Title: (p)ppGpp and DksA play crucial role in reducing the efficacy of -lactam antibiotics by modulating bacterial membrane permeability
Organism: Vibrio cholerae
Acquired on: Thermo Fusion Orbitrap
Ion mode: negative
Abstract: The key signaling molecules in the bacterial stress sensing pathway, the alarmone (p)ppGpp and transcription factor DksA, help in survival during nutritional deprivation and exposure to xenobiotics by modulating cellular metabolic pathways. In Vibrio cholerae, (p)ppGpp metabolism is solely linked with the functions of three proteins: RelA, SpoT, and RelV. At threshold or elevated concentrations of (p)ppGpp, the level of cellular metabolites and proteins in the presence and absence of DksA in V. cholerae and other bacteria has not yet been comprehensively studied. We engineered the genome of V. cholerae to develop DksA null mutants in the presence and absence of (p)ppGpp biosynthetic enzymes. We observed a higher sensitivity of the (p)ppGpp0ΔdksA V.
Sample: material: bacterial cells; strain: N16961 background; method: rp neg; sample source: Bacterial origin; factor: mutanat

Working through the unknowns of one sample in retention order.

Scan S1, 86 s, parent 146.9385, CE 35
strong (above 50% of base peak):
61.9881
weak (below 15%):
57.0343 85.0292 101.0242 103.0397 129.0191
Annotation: Unassigned. The spectrum may be mixed.

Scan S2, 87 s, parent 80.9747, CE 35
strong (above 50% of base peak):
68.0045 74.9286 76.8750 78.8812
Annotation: Reads as inorganic or metal-containing ion.

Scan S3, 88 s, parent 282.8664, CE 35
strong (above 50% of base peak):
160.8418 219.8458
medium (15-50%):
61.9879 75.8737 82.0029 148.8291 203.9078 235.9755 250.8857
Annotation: Reads as inorganic or metal-containing ion.

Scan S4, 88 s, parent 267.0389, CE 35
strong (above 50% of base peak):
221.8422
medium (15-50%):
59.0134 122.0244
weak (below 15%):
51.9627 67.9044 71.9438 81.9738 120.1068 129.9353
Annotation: No confident match or formula.

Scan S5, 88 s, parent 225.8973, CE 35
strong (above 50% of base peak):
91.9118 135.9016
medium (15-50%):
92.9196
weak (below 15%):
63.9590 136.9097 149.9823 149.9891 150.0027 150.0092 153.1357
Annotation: Reads as inorganic or metal-containing ion.

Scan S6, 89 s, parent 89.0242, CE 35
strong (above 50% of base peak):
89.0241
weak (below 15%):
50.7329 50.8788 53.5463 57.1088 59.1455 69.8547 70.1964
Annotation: Ion formula C3H5O3-; adduct and structure open. This scan alone may not settle the call.

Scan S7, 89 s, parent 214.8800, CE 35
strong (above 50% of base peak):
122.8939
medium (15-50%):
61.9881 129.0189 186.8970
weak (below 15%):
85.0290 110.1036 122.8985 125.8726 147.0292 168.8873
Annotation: Reads as inorganic or metal-containing ion. This scan alone may not settle the call.

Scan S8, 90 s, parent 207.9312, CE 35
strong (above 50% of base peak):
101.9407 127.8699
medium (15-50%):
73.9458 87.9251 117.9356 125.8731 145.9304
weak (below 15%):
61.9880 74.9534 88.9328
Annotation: Reads as inorganic or metal-containing ion.
